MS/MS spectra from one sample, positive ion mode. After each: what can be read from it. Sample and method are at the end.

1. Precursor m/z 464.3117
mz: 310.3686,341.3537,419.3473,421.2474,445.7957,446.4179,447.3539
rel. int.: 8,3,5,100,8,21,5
Ion formula C23H47NO6P+; adduct and structure open. A better scan would help confirm this. Much of the strong signal is not assigned to this ion. Elutes at 23.5 min.

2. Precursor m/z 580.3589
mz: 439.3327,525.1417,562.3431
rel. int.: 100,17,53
assignment: C26H48O3P+,-,-
Ion formula probably C28H55NO9P+. Elutes at 23.5 min.

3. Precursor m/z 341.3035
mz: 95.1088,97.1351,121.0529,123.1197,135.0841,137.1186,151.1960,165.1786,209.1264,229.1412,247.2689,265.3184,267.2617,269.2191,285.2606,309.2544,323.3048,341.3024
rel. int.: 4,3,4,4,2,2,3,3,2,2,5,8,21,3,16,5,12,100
Ion formula C21H41O3+; adduct and structure open. A better scan would help confirm this. Elutes at 23.6 min.

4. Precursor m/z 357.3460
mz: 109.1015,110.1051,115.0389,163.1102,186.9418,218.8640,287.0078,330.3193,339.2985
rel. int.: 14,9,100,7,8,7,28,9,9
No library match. No formula scored well. Fragments with one fitting formula: 115.0389 C5H7O3+, 109.1015 C8H13+. Elutes at 23.6 min.

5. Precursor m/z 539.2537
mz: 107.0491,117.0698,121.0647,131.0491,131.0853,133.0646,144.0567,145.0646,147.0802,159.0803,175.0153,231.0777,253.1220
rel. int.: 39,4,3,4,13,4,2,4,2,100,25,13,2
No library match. Tentative formulas, best first: C31H40O6P+, score 0.33. Fragments with one fitting formula: 131.0853 C10H11+, 107.0491 C7H7O+. Elutes at 23.7 min.

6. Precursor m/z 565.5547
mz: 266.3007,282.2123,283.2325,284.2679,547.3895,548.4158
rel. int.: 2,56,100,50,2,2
Ion formula probably C36H71N2O2+. What was isolated is the M+2 isotope of that ion. Elutes at 23.8 min.

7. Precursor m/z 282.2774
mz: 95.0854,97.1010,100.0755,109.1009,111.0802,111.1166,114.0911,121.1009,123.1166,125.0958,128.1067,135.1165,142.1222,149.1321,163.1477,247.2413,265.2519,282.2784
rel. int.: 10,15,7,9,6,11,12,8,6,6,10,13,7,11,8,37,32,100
assignment: C7H11+,C7H13+,C5H10NO+,C8H13+,C7H11O+,C8H15+,C6H12NO+,C9H13+,C9H15+,C8H13O+,C7H14NO+,C10H15+,C8H16NO+,C11H17+,-,C18H31+ loss of H2O + NH3,C18H33O+ loss of NH3,C18H36NO+ precursor
Tentatively the lipid FA 18:1 amide (C18H35NO, [M+H]+). Elutes at 24.1 min.

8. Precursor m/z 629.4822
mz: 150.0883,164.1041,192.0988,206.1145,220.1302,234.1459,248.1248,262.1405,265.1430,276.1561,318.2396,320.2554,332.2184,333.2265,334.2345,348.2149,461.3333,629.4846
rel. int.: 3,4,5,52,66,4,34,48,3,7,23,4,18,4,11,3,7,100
assignment: C7H13NNaO+,C8H15NNaO+,C9H15NNaO2+,C10H17NNaO2+,C11H19NNaO2+,C12H21NNaO2+,C12H19NNaO3+,C13H21NNaO3+,C15H21O4+,C14H23NNaO3+,C18H33NNaO2+,C18H35NNaO2+,C18H31NNaO3+,-,C18H33NNaO3+,-,C25H46N2NaO4+,C36H66N2NaO5+ precursor
Ion C36H66N2NaO5+, likely [M+Na]+ of C36H66N2O5; structure open. Elutes at 24.4 min.

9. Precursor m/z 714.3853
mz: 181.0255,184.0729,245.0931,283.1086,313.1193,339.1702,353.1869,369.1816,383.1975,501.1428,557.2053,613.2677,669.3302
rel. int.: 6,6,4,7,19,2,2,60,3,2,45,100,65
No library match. Tentative formulas, best first: C30H61NNaO16+, score 0.14. Precursor loses C2H7N to 669.3302. Elutes at 24.4 min.

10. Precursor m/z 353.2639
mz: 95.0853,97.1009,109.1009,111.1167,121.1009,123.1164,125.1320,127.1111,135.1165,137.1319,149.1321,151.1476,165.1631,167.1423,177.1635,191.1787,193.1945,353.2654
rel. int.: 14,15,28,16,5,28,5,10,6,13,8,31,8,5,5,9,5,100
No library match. No formula scored well. Fragments with one fitting formula: 151.1476 C11H19+, 149.1321 C11H17+, 137.1319 C10H17+, 135.1165 C10H15+, 125.1320 C9H17+, 123.1164 C9H15+, 121.1009 C9H13+, 111.1167 C8H15+, 109.1009 C8H13+, 97.1009 C7H13+, 95.0853 C7H11+. Elutes at 24.5 min.

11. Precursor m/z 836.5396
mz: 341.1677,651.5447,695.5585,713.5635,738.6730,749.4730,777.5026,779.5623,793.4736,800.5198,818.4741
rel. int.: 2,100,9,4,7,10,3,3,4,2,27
assignment: -,C40H76O4P+,C45H75O5+,-,-,C42H70O9P+ loss of C4H9NO,-,-,-,-,-
Ion formula C46H79NO10P+; adduct and structure open. Likely class: Glycerophospholipids. A better scan would help confirm this. Elutes at 24.7 min.

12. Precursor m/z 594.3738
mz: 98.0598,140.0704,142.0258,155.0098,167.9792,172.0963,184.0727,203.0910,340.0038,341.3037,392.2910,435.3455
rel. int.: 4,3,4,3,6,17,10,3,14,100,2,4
assignment: -,-,C2H9NO4P+,-,-,C8H14NO3+,C5H15NO4P+,-,-,C21H41O3+,-,-
Tentatively the lipid PE 24:1;O (C29H56NO9P, [M+H]+). Elutes at 24.7 min.

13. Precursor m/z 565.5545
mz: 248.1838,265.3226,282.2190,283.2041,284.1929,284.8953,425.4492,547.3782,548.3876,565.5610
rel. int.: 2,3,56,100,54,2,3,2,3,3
Ion formula probably C36H71N2O2+. What was isolated is the M+2 isotope of that ion. Elutes at 24.9 min.

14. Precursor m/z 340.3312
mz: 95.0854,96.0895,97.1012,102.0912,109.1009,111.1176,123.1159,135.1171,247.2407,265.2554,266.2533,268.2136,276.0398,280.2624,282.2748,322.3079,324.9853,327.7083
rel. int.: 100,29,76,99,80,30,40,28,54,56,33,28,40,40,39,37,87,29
assignment: C7H11+,-,C7H13+,C5H12NO+,C8H13+,-,C9H15+,C10H15+,C18H31+ loss of C2H11N3O,-,-,-,-,C18H34NO+ loss of C2H8N2,-,-,-,-
Ion formula probably C20H42N3O+. A better scan would help confirm this. Elutes at 24.9 min.

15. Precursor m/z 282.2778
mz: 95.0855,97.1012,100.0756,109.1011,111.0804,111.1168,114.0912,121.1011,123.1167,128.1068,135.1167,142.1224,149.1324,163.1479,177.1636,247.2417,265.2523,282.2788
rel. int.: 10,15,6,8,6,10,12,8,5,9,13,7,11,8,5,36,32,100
assignment: C7H11+,C7H13+,C5H10NO+,C8H13+,C7H11O+,C8H15+,C6H12NO+,C9H13+,C9H15+,C7H14NO+,C10H15+,C8H16NO+,C11H17+,-,-,C18H31+ loss of H2O + NH3,C18H33O+ loss of NH3,C18H36NO+ precursor
Tentatively the lipid FA 18:1 amide (C18H35NO, [M+H]+). Elutes at 25.1 min.

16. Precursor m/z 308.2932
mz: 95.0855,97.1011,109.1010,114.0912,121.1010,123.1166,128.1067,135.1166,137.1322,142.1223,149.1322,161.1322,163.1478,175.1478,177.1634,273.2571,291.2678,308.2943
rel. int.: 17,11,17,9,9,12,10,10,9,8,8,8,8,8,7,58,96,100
assignment: C7H11+,C7H13+,C8H13+,C6H12NO+,C9H13+,C9H15+,C7H14NO+,C10H15+,C10H17+,C8H16NO+,C11H17+,C12H17+,C12H19+,-,C13H21+,C20H33+ loss of H2O + NH3,C20H35O+ loss of NH3,C20H38NO+ precursor
Probably FA 20:2 amide, C20H37NO, as [M+H]+. Elutes at 25.2 min.

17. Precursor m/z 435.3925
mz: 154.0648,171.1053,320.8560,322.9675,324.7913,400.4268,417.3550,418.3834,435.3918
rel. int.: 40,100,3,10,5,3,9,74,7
Ion formula C27H51N2O2+; adduct and structure open. A better scan would help confirm this. Elutes at 25.3 min.

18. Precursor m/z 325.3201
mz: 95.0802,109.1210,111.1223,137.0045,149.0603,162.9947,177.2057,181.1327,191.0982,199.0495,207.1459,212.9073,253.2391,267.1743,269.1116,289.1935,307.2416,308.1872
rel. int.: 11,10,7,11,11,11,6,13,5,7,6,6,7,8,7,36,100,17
Ion formula C20H41N2O+; adduct and structure open. A better scan would help confirm this. Much of the strong signal is not assigned to this ion. Elutes at 25.4 min.

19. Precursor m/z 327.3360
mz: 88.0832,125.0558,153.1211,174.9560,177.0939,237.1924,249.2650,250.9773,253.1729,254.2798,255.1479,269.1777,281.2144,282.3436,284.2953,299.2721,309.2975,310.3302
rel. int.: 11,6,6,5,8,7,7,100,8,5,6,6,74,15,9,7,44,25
Ion formula probably C20H43N2O+. A better scan would help confirm this. Much of the strong signal is not assigned to this ion. Elutes at 25.5 min.

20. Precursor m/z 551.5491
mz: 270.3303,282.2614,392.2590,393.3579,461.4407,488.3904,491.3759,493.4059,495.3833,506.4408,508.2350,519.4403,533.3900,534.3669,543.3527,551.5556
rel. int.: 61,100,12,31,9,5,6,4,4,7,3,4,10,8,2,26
Ion formula probably C35H71N2O2+. A better scan would help confirm this. Much of the strong signal is not assigned to this ion. Elutes at 25.7 min.

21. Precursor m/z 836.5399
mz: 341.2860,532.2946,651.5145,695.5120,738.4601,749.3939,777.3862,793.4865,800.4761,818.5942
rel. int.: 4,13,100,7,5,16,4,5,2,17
assignment: -,C30H45O6P+•,-,C44H72O4P+,-,-,-,-,-,-
Ion C46H79NO10P+, likely [M+H]+ of C46H78NO10P; structure open. Likely class: Glycerophospholipids. A better scan would help confirm this. Elutes at 25.8 min.

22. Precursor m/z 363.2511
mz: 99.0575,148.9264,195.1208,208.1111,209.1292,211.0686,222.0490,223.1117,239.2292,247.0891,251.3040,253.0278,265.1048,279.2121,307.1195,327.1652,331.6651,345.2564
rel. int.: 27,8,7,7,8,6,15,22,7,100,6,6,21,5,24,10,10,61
Ion formula C22H35O4+; adduct and structure open. A better scan would help confirm this. Much of the strong signal is not assigned to this ion. Elutes at 25.8 min.

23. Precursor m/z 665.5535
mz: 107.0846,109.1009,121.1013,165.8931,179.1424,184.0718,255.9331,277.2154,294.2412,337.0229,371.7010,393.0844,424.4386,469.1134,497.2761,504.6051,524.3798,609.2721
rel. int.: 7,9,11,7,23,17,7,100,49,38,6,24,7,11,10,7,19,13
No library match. No formula scored well. Fragments with one fitting formula: 121.1013 C9H13+, 109.1009 C8H13+, 107.0846 C8H11+. Elutes at 25.8 min.

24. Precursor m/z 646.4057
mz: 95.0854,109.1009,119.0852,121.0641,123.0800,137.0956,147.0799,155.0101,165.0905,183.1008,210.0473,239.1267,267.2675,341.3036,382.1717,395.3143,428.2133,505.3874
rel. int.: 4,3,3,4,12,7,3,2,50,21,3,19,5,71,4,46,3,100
assignment: -,-,-,-,C8H11O+,C9H13O+,-,-,C10H13O2+,C10H15O3+,-,C13H19O4+,C18H35O+,C21H41O3+,-,C24H43O4+,-,C31H53O5+
Ion formula probably C33H61NO9P+. Elutes at 25.9 min.

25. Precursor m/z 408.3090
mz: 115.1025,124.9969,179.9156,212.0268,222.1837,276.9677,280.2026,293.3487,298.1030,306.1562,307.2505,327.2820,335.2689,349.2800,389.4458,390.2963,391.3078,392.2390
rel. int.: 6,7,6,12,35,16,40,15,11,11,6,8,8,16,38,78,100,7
Ion formula probably C24H42NO4+. Elutes at 26.1 min.

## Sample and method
Species: Mus musculus
Mass spectrometer: LTQ Orbitrap Velos
Preparation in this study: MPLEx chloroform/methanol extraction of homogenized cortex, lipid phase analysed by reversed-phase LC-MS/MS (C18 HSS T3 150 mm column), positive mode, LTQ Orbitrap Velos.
Sample metadata: treatment: mock (PBS); extract: MPLEx chloroform/methanol, lipid phase; method: LC-MS/MS lipidomics, positive mode, C18 150 mm; material: brain cortex; strain: C57BL/6J; time: 6 days
Title: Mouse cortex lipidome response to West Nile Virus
Keywords: omics, lipidomics, WNV
Repository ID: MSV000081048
